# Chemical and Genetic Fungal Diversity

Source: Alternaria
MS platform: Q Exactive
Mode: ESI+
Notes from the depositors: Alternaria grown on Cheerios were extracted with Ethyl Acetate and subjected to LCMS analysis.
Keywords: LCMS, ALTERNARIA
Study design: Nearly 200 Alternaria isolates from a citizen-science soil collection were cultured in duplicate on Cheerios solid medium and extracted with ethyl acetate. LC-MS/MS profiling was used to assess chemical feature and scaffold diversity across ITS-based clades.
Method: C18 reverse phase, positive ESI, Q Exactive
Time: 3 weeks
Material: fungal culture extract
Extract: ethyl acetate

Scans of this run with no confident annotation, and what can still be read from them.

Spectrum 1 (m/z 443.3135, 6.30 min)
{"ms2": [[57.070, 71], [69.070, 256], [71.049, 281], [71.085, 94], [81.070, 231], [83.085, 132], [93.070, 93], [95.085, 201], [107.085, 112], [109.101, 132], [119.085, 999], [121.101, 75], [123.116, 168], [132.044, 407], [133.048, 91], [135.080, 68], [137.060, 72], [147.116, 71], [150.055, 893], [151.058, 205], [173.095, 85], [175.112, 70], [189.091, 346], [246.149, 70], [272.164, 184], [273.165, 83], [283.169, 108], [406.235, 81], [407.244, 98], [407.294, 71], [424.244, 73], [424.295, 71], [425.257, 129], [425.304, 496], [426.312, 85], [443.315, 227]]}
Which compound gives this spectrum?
Ion C28H43O4+, likely [M+H]+ of C28H42O4; structure open.
Peak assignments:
- m/z 57.070 C4H9+
- m/z 69.070 C5H9+
- m/z 71.049 C4H7O+
- m/z 71.085 C5H11+
- m/z 81.070 C6H9+
- m/z 83.085 C6H11+
- m/z 93.070 C7H9+
- m/z 95.085 C7H11+
- m/z 107.085 C8H11+
- m/z 109.101 C8H13+
- m/z 119.085 C9H11+
- m/z 123.116 C9H15+
- m/z 135.080 C9H11O+
- m/z 137.060 C8H9O2+
- m/z 147.116 C11H15+
- m/z 173.095 C12H13O+
- m/z 175.112 C12H15O+
- m/z 189.091 C12H13O2+
- m/z 283.169 C19H23O2+ (loss of C9H20O2)
- m/z 407.294 C28H39O2+ (loss of 2 H2O)
- m/z 425.304 C28H41O3+ (loss of H2O)
- m/z 443.315 C28H43O4+ (precursor)

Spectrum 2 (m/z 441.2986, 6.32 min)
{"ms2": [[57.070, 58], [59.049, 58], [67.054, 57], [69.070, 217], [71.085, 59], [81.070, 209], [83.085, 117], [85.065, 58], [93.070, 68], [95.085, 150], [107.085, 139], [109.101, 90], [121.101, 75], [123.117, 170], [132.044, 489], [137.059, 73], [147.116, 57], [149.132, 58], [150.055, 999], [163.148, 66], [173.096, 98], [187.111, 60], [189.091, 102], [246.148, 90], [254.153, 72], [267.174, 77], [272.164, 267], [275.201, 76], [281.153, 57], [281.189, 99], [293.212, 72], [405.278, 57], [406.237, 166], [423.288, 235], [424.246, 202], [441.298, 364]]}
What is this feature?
The ion is C28H41O4+. This scan alone may not settle the call. Much of the strong signal is not assigned to this ion.

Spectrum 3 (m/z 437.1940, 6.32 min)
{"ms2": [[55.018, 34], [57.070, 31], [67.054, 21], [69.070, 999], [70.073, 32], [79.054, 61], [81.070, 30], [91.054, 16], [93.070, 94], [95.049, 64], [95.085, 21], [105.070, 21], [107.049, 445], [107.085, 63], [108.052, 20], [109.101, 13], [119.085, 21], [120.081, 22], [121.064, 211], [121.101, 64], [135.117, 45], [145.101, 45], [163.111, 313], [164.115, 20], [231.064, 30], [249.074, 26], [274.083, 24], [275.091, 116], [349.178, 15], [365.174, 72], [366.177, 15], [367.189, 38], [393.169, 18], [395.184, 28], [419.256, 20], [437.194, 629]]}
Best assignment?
Tentative composition C26H29O6+.
Peak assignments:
- m/z 69.070 C5H9+
- m/z 79.054 C6H7+
- m/z 93.070 C7H9+
- m/z 95.049 C6H7O+
- m/z 107.049 C7H7O+
- m/z 107.085 C8H11+
- m/z 121.064 C8H9O+
- m/z 135.117 C10H15+
- m/z 145.101 C11H13+
- m/z 163.111 C11H15O+
- m/z 275.091 C15H15O5+ (loss of C11H14O)
- m/z 365.174 C23H25O4+ (loss of C3H4O2)
- m/z 437.194 C26H29O6+ (precursor)

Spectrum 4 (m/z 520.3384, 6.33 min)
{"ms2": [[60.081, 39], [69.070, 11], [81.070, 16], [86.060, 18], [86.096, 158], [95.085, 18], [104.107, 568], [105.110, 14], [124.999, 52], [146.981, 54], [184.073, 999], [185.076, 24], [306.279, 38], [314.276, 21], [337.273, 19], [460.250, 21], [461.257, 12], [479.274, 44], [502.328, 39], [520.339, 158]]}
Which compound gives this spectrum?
Ion C26H51NO7P+, likely [M+H]+ of C26H50NO7P; structure open. Likely class: Glycerophospholipids.
Peak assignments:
- m/z 86.096 C5H12N+
- m/z 104.107 C5H14NO+
- m/z 124.999 C2H6O4P+
- m/z 184.073 C5H15NO4P+
- m/z 520.339 C26H51NO7P+ (precursor)

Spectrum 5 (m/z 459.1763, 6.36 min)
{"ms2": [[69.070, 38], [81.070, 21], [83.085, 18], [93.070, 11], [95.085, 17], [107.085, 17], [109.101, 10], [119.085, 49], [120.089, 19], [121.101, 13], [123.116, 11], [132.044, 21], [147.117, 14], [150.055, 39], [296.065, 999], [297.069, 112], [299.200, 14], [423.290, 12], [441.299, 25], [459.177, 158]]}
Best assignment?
Ion C26H28NaO6+, likely [M+Na]+ of C26H28O6; structure open.
Peak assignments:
- m/z 119.085 C9H11+
- m/z 296.065 C15H13NaO5+•
- m/z 459.177 C26H28NaO6+ (precursor)

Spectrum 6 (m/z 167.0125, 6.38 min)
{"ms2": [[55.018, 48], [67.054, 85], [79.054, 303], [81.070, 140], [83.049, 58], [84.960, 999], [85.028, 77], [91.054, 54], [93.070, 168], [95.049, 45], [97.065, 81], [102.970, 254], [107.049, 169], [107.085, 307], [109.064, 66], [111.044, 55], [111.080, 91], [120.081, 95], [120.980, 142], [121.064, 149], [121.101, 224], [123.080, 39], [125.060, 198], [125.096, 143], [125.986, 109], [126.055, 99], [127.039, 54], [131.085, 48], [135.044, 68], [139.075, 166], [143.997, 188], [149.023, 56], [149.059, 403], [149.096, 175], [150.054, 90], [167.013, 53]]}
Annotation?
Likely calcium adduct ion: CaC5H7N2O2+.

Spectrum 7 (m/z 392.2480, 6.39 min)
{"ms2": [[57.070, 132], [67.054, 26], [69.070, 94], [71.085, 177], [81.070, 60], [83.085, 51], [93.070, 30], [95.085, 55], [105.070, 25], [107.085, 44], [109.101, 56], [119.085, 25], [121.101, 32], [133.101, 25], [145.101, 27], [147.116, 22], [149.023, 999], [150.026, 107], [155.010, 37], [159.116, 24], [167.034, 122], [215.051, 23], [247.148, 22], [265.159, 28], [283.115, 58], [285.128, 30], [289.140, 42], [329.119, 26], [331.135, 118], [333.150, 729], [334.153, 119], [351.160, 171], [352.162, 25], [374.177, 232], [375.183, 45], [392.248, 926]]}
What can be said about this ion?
Small ions: 109.101 C8H13+, 95.085 C7H11+, 83.085 C6H11+, 81.070 C6H9+, 71.085 C5H11+, 69.070 C5H9+, 57.070 C4H9+. No formula scored well. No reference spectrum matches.

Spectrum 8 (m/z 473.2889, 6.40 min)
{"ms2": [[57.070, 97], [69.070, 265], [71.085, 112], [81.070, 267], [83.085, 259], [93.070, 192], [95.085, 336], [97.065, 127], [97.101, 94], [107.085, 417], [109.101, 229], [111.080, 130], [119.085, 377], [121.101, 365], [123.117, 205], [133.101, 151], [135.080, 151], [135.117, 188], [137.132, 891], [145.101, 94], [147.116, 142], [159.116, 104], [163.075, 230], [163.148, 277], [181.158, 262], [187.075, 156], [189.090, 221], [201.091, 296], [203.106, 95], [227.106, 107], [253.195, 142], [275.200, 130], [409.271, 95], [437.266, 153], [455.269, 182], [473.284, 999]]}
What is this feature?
Formula candidates: C28H41O6+ (92% of fragment height). Assuming C28H41O6+: fragments: 275.200 C18H27O2+, 253.195 C19H25+, 227.106 C15H15O2+, 203.106 C13H15O2+, 201.091 C13H13O2+, 189.090 C12H13O2+, 187.075 C12H11O2+, 181.158 C12H21O+, 163.148 C12H19+, 163.075 C10H11O2+, 159.116 C12H15+, 147.116 C11H15+, 145.101 C11H13+, 137.132 C10H17+, 135.117 C10H15+, 135.080 C9H11O+, 133.101 C10H13+, 123.117 C9H15+, 119.085 C9H11+, 111.080 C7H11O+, 109.101 C8H13+, 107.085 C8H11+, 97.101 C7H13+, 97.065 C6H9O+, 95.085 C7H11+, 93.070 C7H9+, 83.085 C6H11+, 81.070 C6H9+, 71.085 C5H11+, 69.070 C5H9+, 57.070 C4H9+. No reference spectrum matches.

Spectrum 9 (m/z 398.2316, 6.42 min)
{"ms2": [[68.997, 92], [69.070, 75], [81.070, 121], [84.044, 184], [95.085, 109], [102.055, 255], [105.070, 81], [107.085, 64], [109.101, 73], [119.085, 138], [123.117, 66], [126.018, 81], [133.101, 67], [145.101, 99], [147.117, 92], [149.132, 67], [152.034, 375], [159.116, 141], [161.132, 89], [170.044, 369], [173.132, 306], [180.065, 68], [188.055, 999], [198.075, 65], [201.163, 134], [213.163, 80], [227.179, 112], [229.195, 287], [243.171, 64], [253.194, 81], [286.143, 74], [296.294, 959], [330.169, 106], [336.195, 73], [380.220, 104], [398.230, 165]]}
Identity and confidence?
Ion C24H32NO4+, likely [M+H]+ of C24H31NO4; structure open. Likely class: Pyrrolines.
Possible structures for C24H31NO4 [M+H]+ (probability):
- 15% Altercrasin E, CC=CC1C=C2C=CC3CC(C)CCC3C2(C)C(=O)C12C(=O)NC(C(C)O)C2=O
- 10% CC=CC=CC1C=CC2CC(C)C=CC2C1(C)C(O)=C1C(=O)NC(C(C)O)C1=O (in silico)
- 75% none of these
Peak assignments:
- m/z 68.997 C3HO2+
- m/z 69.070 C5H9+
- m/z 81.070 C6H9+
- m/z 84.044 C4H6NO+
- m/z 95.085 C7H11+
- m/z 102.055 C4H8NO2+
- m/z 105.070 C8H9+
- m/z 107.085 C8H11+
- m/z 109.101 C8H13+
- m/z 119.085 C9H11+
- m/z 123.117 C9H15+
- m/z 126.018 C5H4NO3+
- m/z 133.101 C10H13+
- m/z 145.101 C11H13+
- m/z 147.117 C11H15+
- m/z 149.132 C11H17+
- m/z 152.034 C7H6NO3+
- m/z 159.116 C12H15+
- m/z 161.132 C12H17+
- m/z 170.044 C7H8NO4+
- m/z 173.132 C13H17+
- m/z 180.065 C9H10NO3+
- m/z 198.075 C9H12NO4+
- m/z 201.163 C15H21+ (loss of C9H11NO4)
- m/z 213.163 C16H21+ (loss of C8H11NO4)
- m/z 227.179 C17H23+ (loss of C7H9NO4)
- m/z 229.195 C17H25+ (loss of C7H7NO4)
- m/z 253.194 C19H25+ (loss of C5H7NO4)
- m/z 286.143 C17H20NO3+ (loss of C7H12O)
- m/z 330.169 C19H24NO4+ (loss of C5H8)
- m/z 336.195 C22H26NO2+ (loss of C2H6O2)
- m/z 398.230 C24H32NO4+ (precursor)

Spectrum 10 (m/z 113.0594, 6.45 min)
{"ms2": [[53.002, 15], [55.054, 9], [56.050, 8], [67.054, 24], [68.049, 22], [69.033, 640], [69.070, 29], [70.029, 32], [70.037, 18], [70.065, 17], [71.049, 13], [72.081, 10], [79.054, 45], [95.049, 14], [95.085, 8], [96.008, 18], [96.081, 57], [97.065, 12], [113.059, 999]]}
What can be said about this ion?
[M+H-H2O]+ of C6H10O3; best candidate, uncertain: (Hydroxyethyl)methacrylate, C=C(C)C(=O)OCCO.
Possible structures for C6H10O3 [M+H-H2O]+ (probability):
- 67% (Hydroxyethyl)methacrylate, C=C(C)C(=O)OCCO
- 33% none of these
Peak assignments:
- m/z 69.033 C4H5O+ (loss of C2H4O)
- m/z 69.070 C5H9+ (loss of CO2)
- m/z 113.059 C6H9O2+ (precursor)

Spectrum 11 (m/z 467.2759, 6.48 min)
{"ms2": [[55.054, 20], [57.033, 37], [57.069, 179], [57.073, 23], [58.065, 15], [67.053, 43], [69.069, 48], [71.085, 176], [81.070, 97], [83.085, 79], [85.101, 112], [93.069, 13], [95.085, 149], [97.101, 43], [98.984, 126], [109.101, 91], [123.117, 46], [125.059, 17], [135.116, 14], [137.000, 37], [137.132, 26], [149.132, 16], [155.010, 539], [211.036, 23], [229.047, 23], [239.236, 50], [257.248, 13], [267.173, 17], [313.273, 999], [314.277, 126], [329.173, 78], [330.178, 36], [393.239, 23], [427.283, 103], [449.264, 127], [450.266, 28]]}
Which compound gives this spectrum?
Tentative composition C22H44O8P+. Likely class: Glycerophospholipids.
Peak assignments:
- m/z 57.069 C4H9+
- m/z 67.053 C5H7+
- m/z 69.069 C5H9+
- m/z 71.085 C5H11+
- m/z 81.070 C6H9+
- m/z 83.085 C6H11+
- m/z 85.101 C6H13+
- m/z 95.085 C7H11+
- m/z 97.101 C7H13+
- m/z 98.984 H4O4P+
- m/z 109.101 C8H13+
- m/z 123.117 C9H15+
- m/z 155.010 C3H8O5P+
- m/z 239.236 C16H31O+
- m/z 313.273 C19H37O3+ (loss of C3H7O5P)
- m/z 449.264 C22H42O7P+ (loss of H2O)

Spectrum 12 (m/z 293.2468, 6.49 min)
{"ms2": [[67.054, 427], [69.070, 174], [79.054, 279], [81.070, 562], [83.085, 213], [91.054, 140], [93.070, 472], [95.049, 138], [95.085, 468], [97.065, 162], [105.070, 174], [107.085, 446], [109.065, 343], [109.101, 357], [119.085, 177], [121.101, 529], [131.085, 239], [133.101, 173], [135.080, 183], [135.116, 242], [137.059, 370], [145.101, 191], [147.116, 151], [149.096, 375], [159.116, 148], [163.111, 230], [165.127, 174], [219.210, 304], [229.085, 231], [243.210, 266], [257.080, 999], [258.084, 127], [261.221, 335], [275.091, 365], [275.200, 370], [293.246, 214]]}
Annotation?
The ion is C19H33O2+.
Peak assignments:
- m/z 67.054 C5H7+
- m/z 69.070 C5H9+
- m/z 79.054 C6H7+
- m/z 81.070 C6H9+
- m/z 83.085 C6H11+
- m/z 91.054 C7H7+
- m/z 93.070 C7H9+
- m/z 95.049 C6H7O+ (loss of C13H26O)
- m/z 95.085 C7H11+ (loss of C12H22O2)
- m/z 97.065 C6H9O+ (loss of C13H24O)
- m/z 105.070 C8H9+ (loss of C11H24O2)
- m/z 107.085 C8H11+ (loss of C11H22O2)
- m/z 109.065 C7H9O+ (loss of C12H24O)
- m/z 109.101 C8H13+ (loss of C11H20O2)
- m/z 119.085 C9H11+ (loss of C10H22O2)
- m/z 131.085 C10H11+ (loss of C9H22O2)
- m/z 133.101 C10H13+ (loss of C9H20O2)
- m/z 135.080 C9H11O+ (loss of C10H22O)
- m/z 135.116 C10H15+ (loss of C9H18O2)
- m/z 137.059 C8H9O2+ (loss of C11H24)
- m/z 145.101 C11H13+ (loss of C8H20O2)
- m/z 147.116 C11H15+ (loss of C8H18O2)
- m/z 149.096 C10H13O+ (loss of C9H20O)
- m/z 159.116 C12H15+ (loss of C7H18O2)
- m/z 163.111 C11H15O+ (loss of C8H18O)
- m/z 165.127 C11H17O+ (loss of C8H16O)
- m/z 219.210 C16H27+ (loss of C3H6O2)
- m/z 243.210 C18H27+ (loss of CH6O2)
- m/z 261.221 C18H29O+ (loss of CH4O)
- m/z 293.246 C19H33O2+ (precursor)

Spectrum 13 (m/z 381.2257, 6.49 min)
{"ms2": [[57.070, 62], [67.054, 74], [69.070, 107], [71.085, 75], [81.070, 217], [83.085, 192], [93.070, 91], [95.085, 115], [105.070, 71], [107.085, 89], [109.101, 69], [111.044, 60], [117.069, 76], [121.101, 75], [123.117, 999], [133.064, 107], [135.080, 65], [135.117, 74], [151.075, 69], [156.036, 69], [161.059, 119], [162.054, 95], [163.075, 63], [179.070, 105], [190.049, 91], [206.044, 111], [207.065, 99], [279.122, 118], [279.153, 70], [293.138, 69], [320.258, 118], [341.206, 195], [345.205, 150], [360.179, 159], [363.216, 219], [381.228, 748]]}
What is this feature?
Tentative composition C21H33O6+.
Peak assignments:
- m/z 57.070 C4H9+
- m/z 67.054 C5H7+
- m/z 69.070 C5H9+
- m/z 71.085 C5H11+
- m/z 81.070 C6H9+
- m/z 83.085 C6H11+
- m/z 93.070 C7H9+
- m/z 95.085 C7H11+
- m/z 105.070 C8H9+
- m/z 107.085 C8H11+
- m/z 109.101 C8H13+
- m/z 111.044 C6H7O2+
- m/z 117.069 C9H9+
- m/z 123.117 C9H15+
- m/z 133.064 C9H9O+
- m/z 135.080 C9H11O+
- m/z 135.117 C10H15+
- m/z 151.075 C9H11O2+
- m/z 161.059 C10H9O2+
- m/z 163.075 C10H11O2+
- m/z 179.070 C10H11O3+
- m/z 207.065 C11H11O4+ (loss of C10H22O2)
- m/z 279.122 C15H19O5+ (loss of C6H14O)
- m/z 293.138 C16H21O5+ (loss of C5H12O)
- m/z 345.205 C21H29O4+ (loss of 2 H2O)
- m/z 363.216 C21H31O5+ (loss of H2O)
- m/z 381.228 C21H33O6+ (precursor)

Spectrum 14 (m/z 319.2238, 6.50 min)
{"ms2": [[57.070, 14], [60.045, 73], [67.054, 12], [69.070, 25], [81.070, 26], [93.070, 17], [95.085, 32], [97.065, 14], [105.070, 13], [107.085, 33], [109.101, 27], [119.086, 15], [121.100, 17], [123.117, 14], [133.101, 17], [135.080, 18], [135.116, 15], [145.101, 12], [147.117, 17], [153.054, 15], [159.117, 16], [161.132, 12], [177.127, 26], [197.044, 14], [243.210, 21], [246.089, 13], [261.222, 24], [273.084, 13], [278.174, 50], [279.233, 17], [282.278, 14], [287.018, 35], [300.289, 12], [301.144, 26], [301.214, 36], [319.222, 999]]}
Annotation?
Tentative composition C18H32NaO3+.
Peak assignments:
- m/z 57.070 C4H9+
- m/z 67.054 C5H7+
- m/z 69.070 C5H9+
- m/z 81.070 C6H9+
- m/z 93.070 C7H9+
- m/z 95.085 C7H11+
- m/z 97.065 C6H9O+
- m/z 105.070 C8H9+
- m/z 107.085 C8H11+
- m/z 109.101 C8H13+
- m/z 119.086 C9H11+
- m/z 123.117 C9H15+ (loss of C9H17NaO3)
- m/z 133.101 C10H13+ (loss of C8H19NaO3)
- m/z 135.080 C9H11O+ (loss of C9H21NaO2)
- m/z 135.116 C10H15+ (loss of C8H17NaO3)
- m/z 145.101 C11H13+ (loss of C7H19NaO3)
- m/z 147.117 C11H15+ (loss of C7H17NaO3)
- m/z 159.117 C12H15+ (loss of C6H17NaO3)
- m/z 161.132 C12H17+ (loss of C6H15NaO3)
- m/z 177.127 C12H17O+ (loss of C6H15NaO2)
- m/z 243.210 C18H27+ (loss of H5NaO3)
- m/z 261.222 C18H29O+ (loss of H3NaO2)
- m/z 319.222 C18H32NaO3+ (precursor)

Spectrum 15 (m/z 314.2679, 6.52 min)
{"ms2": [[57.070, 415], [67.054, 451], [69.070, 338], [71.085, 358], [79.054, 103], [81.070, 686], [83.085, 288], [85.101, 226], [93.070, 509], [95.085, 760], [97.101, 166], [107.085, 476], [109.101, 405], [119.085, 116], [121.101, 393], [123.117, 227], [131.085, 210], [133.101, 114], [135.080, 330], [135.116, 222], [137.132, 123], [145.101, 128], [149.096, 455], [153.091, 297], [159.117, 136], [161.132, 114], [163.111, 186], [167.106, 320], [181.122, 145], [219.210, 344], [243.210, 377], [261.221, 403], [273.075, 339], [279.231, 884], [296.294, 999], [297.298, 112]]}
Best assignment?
Ion C18H36NO3+, likely [M+NH4]+ of C18H32O3; structure open.
Peak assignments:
- m/z 57.070 C4H9+
- m/z 67.054 C5H7+
- m/z 69.070 C5H9+
- m/z 71.085 C5H11+
- m/z 79.054 C6H7+
- m/z 81.070 C6H9+
- m/z 83.085 C6H11+
- m/z 85.101 C6H13+
- m/z 93.070 C7H9+
- m/z 95.085 C7H11+
- m/z 97.101 C7H13+
- m/z 107.085 C8H11+
- m/z 109.101 C8H13+
- m/z 119.085 C9H11+ (loss of C9H25NO3)
- m/z 123.117 C9H15+ (loss of C9H21NO3)
- m/z 131.085 C10H11+ (loss of C8H25NO3)
- m/z 133.101 C10H13+ (loss of C8H23NO3)
- m/z 135.080 C9H11O+ (loss of C9H25NO2)
- m/z 135.116 C10H15+ (loss of C8H21NO3)
- m/z 137.132 C10H17+ (loss of C8H19NO3)
- m/z 145.101 C11H13+ (loss of C7H23NO3)
- m/z 149.096 C10H13O+ (loss of C8H23NO2)
- m/z 153.091 C9H13O2+ (loss of C9H23NO)
- m/z 159.117 C12H15+ (loss of C6H21NO3)
- m/z 161.132 C12H17+ (loss of C6H19NO3)
- m/z 163.111 C11H15O+ (loss of C7H21NO2)
- m/z 167.106 C10H15O2+ (loss of C8H21NO)
- m/z 219.210 C16H27+ (loss of C2H9NO3)
- m/z 243.210 C18H27+ (loss of H9NO3)
- m/z 261.221 C18H29O+ (loss of 2 H2O + NH3)
- m/z 279.231 C18H31O2+ (loss of H2O + NH3)

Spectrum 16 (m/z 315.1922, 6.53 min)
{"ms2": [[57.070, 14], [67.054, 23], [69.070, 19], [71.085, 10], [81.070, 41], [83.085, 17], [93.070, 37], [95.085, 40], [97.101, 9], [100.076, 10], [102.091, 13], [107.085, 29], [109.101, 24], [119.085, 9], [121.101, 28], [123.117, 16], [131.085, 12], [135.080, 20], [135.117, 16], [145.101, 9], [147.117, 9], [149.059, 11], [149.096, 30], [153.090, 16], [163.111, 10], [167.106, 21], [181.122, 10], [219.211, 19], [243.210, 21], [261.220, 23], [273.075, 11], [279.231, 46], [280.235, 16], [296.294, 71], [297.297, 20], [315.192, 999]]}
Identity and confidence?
Ion C18H28NaO3+, likely [M+Na]+ of C18H28O3; structure open. This scan alone may not settle the call.
Peak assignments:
- m/z 57.070 C4H9+
- m/z 67.054 C5H7+
- m/z 69.070 C5H9+
- m/z 71.085 C5H11+
- m/z 81.070 C6H9+
- m/z 83.085 C6H11+
- m/z 93.070 C7H9+
- m/z 95.085 C7H11+
- m/z 97.101 C7H13+
- m/z 107.085 C8H11+
- m/z 109.101 C8H13+
- m/z 119.085 C9H11+ (loss of C9H17NaO3)
- m/z 123.117 C9H15+ (loss of C9H13NaO3)
- m/z 131.085 C10H11+ (loss of C8H17NaO3)
- m/z 135.080 C9H11O+ (loss of C9H17NaO2)
- m/z 135.117 C10H15+ (loss of C8H13NaO3)
- m/z 145.101 C11H13+ (loss of C7H15NaO3)
- m/z 147.117 C11H15+ (loss of C7H13NaO3)
- m/z 149.059 C9H9O2+ (loss of C9H19NaO)
- m/z 149.096 C10H13O+ (loss of C8H15NaO2)
- m/z 153.090 C9H13O2+ (loss of C9H15NaO)
- m/z 163.111 C11H15O+ (loss of C7H13NaO2)
- m/z 167.106 C10H15O2+ (loss of C8H13NaO)
- m/z 181.122 C11H17O2+ (loss of C7H11NaO)
- m/z 219.211 C16H27+ (loss of C2HNaO3)
- m/z 315.192 C18H28NaO3+ (precursor)
